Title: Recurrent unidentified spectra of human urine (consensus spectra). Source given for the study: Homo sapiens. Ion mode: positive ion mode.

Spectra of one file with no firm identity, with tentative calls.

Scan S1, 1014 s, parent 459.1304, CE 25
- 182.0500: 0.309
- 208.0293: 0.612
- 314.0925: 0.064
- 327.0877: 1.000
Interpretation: Main product ions: 327.0877 C11H15N6O4S+, 314.0925 C11H16N5O4S+, 208.0293 C7H6N5OS+, 182.0500 C6H8N5S+. Likely CSc1nc(NC(=O)NC(C(=O)O)C(C)O)c2ncn(C3OC(CO)C(O)C3O)c2n1 (C16H22N6O8S, [M+H]+). Likely class: Purine nucleosides.
Possible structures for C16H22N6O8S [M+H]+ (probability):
73% CSc1nc(NC(=O)NC(C(=O)O)C(C)O)c2ncn(C3OC(CO)C(O)C3O)c2n1
27% other

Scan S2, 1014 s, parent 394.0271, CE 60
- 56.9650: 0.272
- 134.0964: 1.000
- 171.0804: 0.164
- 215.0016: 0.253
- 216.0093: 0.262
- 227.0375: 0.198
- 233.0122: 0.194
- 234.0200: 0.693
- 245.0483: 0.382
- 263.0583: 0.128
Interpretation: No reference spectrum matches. Formula candidates: C13H16NO9S2+ (score 0.11, explains 85%). Low-mass fragments fit 171.0804 C12H11O+, 134.0964 C9H12N+.

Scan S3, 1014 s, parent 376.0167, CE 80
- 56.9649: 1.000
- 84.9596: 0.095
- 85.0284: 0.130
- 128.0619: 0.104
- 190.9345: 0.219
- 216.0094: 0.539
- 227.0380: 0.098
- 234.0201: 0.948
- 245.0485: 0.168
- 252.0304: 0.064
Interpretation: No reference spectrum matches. No confident formula. Low-mass fragments fit 85.0284 C4H5O2+.

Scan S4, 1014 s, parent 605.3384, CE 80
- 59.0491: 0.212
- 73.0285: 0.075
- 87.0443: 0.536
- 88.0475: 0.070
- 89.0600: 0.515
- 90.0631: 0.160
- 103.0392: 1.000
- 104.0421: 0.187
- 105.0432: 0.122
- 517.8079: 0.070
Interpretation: Ion formula probably C26H53O15+. This ion alone may not settle the call.

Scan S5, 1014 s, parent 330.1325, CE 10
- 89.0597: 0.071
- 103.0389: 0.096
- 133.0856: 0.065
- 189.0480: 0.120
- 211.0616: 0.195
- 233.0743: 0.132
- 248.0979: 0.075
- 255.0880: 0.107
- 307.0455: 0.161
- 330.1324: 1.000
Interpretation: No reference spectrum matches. No confident formula. Low-mass fragments fit 103.0389 C4H7O3+, 89.0597 C4H9O2+. Possible markers: 89.0597 (polyethylene glycol unit).

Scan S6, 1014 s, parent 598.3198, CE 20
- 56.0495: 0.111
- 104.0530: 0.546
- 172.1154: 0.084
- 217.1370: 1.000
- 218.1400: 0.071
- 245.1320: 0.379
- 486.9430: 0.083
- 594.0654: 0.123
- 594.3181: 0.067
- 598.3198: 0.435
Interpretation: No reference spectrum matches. No confident formula. Low-mass fragments fit 56.0495 C3H6N+.

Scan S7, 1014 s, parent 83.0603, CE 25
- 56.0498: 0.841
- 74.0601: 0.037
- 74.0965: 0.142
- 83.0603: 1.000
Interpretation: [M+H]+ of C4H6N2; best candidate, uncertain: Fomepizole, Cc1cn[nH]c1. Likely class: Azoles.
Possible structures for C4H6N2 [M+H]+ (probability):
60% Fomepizole, Cc1cn[nH]c1
6% 4-methylimidazole, Cc1cnc[nH]1
34% other

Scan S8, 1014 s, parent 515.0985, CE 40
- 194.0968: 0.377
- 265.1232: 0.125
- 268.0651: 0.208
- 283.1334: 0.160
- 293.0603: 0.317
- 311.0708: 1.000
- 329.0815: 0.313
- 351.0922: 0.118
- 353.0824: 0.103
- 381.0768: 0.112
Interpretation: Ion formula probably C28H19O10+. A better scan would help confirm this.
Possible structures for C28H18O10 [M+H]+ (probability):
20% Ustilaginoidin A, Cc1cc(O)c2c(O)c3c(O)cc(=O)c(-c4c(=O)cc(O)c5c(O)c6c(O)cc(C)oc6cc45)c3cc2o1
80% other

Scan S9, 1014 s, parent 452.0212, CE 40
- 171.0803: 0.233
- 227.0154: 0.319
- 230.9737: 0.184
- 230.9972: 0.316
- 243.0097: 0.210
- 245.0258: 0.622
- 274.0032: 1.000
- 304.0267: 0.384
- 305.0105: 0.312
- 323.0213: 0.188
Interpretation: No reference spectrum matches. No confident formula. Low-mass fragments fit 171.0803 C12H11O+.

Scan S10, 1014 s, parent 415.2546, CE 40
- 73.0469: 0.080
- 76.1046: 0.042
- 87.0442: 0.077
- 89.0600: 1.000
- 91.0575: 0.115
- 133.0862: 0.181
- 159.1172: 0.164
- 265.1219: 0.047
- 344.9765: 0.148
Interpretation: Tentatively Nonaethylene glycol, OCCOCCOCCOCCOCCOCCOCCOCCOCCO or a related isomer (C18H38O10, [M+H]+). This ion alone may not settle the call.

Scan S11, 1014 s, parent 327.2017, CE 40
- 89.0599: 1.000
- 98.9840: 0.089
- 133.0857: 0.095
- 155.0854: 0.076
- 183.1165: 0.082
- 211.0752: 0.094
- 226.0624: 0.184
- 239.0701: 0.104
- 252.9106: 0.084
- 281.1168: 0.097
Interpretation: Fragment formulas: 155.0854 C12H11+, 133.0857 C6H13O3+, 89.0599 C4H9O2+. [M+H]+ of C14H30O8; best candidate, uncertain: heptaethylene glycol, OCCOCCOCCOCCOCCOCCOCCO.
Possible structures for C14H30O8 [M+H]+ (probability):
62% heptaethylene glycol, OCCOCCOCCOCCOCCOCCOCCO
38% other

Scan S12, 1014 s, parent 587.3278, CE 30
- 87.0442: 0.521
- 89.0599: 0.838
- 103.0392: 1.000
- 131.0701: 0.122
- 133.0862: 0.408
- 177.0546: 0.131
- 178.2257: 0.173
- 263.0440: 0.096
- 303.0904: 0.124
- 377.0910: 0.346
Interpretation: Main product ions: 177.0546 C10H9O3+, 133.0862 C6H13O3+, 131.0701 C6H11O3+, 103.0392 C4H7O3+, 89.0599 C4H9O2+, 87.0442 C4H7O2+. Likely formula C26H50O14 ([M+H]+, ion C26H51O14+).
Possible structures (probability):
17% CC(C)(C)OC(=O)COCCOCCOCCOCCOCCOCCOCCOCCOCCOCC(=O)O as [M+H]+
4% O=C(CO)OCCOCCOCCOCCOCCOCCOCCOCCOCCOCCOCCOCCO as [M+H-H2O]+
79% other

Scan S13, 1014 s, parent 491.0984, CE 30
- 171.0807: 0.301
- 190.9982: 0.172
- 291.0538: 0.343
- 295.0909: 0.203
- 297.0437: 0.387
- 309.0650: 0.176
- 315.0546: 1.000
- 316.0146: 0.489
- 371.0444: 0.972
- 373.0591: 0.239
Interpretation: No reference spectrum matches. No confident formula.

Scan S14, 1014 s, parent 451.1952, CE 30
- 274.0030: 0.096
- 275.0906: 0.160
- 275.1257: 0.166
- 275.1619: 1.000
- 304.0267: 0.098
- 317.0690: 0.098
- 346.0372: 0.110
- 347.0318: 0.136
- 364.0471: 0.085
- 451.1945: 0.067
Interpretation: Ion formula probably C21H32NaO9+. This ion alone may not settle the call.

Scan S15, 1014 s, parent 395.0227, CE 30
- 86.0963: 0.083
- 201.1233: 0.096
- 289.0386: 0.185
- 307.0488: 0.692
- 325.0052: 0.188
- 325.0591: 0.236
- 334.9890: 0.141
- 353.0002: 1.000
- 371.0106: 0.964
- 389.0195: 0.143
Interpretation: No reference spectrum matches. No confident formula. Low-mass fragments fit 86.0963 C5H12N+.

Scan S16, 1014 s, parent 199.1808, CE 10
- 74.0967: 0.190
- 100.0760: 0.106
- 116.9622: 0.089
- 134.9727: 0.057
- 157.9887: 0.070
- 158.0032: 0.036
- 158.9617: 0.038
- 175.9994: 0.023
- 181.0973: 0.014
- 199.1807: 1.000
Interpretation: Ion formula probably C11H23N2O+. This spectrum alone may not be enough to confirm it.

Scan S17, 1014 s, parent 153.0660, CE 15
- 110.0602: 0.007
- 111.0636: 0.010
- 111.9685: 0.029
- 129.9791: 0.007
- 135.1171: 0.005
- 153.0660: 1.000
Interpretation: Ion formula C7H9N2O2+; adduct and structure open.

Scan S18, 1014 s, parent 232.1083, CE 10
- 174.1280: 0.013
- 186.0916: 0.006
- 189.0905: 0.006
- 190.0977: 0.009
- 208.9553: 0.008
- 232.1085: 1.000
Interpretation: Ion formula probably C12H14N3O2+.

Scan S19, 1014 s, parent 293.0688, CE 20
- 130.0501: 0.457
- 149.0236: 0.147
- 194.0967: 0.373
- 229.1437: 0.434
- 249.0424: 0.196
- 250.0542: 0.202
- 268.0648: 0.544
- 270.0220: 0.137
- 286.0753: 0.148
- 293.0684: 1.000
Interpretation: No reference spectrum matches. No confident formula.

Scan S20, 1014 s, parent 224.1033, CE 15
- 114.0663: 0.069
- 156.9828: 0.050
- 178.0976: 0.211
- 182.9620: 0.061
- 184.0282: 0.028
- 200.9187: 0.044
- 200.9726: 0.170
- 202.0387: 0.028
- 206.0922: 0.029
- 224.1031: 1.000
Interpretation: Ion formula probably C10H14N3O3+.

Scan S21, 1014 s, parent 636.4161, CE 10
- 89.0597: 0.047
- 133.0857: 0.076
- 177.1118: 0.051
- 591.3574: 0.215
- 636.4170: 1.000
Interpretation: Ion formula probably C28H62NO14+. This spectrum alone may not be enough to confirm it.

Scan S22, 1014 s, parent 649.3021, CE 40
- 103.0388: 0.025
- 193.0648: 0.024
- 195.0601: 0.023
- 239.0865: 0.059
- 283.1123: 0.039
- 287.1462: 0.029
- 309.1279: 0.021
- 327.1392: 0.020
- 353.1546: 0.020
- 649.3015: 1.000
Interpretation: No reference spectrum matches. No confident formula. Low-mass fragments fit 103.0388 C4H7O3+.

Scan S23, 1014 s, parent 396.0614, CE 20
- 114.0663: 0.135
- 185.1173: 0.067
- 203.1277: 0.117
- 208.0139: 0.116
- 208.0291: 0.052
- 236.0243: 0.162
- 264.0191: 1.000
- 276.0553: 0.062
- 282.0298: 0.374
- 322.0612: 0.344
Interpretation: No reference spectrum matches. Formula candidates: C15H20KNO7P+ (score 0.21, explains 81%); C14H20ClNO8P+ (score 0.16, explains 81%). Neutral losses: C2H2O3 to 322.0612, C5H8O4 to 264.0191. Low-mass fragments fit 114.0663 C4H8N3O+.

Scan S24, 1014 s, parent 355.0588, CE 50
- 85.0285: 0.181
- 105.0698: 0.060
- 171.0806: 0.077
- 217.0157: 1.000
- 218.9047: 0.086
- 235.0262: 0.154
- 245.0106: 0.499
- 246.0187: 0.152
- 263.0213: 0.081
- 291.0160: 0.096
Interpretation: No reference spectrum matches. No confident formula. Low-mass fragments fit 105.0698 C8H9+, 85.0285 C4H5O2+.

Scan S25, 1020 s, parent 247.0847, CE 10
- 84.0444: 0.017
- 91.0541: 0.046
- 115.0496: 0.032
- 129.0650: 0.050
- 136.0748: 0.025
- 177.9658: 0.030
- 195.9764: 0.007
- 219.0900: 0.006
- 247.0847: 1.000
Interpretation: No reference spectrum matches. No confident formula. Neutral losses: CO to 219.0900. Low-mass fragments fit 91.0541 C7H7+, 84.0444 C4H6NO+. Possible markers: 91.0541 (benzyl or tropylium), 84.0444 (glutamate or glutamine fragment).

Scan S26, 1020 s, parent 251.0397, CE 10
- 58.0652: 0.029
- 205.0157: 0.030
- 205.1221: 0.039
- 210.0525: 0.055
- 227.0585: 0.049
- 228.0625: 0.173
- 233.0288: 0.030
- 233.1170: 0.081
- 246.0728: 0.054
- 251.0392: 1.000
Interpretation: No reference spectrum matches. No confident formula. Neutral losses: H2O to 233.0288.

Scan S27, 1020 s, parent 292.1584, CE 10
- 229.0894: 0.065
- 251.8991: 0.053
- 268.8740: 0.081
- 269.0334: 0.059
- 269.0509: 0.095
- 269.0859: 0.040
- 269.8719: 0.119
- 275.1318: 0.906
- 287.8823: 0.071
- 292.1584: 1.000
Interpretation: Likely formula C13H22O4S ([M+NH4]+, ion C13H26NO4S+). A better scan would help confirm this.

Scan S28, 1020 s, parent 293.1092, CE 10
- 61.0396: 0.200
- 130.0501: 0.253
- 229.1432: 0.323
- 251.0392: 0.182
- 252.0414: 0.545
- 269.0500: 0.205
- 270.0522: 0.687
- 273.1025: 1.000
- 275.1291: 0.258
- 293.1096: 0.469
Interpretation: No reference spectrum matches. No confident formula. Neutral losses: HF to 273.1025. Low-mass fragments fit 130.0501 C5H8NO3+.

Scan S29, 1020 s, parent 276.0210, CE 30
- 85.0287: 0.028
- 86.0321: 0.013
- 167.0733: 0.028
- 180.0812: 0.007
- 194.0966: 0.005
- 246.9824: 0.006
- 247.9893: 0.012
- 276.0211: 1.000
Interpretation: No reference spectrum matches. No confident formula. Neutral losses: C2H4 to 247.9893.

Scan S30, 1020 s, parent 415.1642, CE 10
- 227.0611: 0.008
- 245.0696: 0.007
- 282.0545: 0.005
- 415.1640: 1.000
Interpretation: Assigned ions: 282.0545 C14H10FNNaO3+, 245.0696 C11H11FN2NaO2+. Ion formula probably C20H25FN2NaO5+.

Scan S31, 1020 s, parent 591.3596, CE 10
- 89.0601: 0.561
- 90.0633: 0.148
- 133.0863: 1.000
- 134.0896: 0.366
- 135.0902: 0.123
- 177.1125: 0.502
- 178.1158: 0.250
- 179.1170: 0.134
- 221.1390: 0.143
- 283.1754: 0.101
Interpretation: [M+H]+ of C26H54O14; best candidate, uncertain: HO-PEG13-OH, OCCOCCOCCOCCOCCOCCOCCOCCOCCOCCOCCOCCOCCO. This spectrum alone may not be enough to confirm it.
Possible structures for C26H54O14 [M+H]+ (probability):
60% HO-PEG13-OH, OCCOCCOCCOCCOCCOCCOCCOCCOCCOCCOCCOCCOCCO
40% other

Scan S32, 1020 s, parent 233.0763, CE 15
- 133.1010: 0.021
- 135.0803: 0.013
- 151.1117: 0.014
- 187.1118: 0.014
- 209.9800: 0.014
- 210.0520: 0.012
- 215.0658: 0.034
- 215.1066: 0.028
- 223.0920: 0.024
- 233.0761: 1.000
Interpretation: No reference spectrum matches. No confident formula. Neutral losses: H2O to 215.0658. Low-mass fragments fit 135.0803 C9H11O+, 133.1010 C10H13+.

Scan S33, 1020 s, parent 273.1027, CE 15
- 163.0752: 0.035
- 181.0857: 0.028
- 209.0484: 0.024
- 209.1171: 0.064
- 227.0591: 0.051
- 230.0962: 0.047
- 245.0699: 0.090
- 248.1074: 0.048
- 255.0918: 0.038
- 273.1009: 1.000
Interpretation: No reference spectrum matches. No confident formula. Neutral losses: H2O to 255.0918, HNCO to 230.0962.

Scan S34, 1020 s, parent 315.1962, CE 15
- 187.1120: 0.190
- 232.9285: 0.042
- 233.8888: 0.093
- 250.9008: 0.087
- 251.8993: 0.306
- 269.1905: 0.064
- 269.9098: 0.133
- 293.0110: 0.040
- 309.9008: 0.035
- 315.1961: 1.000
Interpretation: Assigned ions: 269.1905 C19H25O+, 187.1120 C13H15O+. Ion formula C20H27O3+; adduct and structure open.
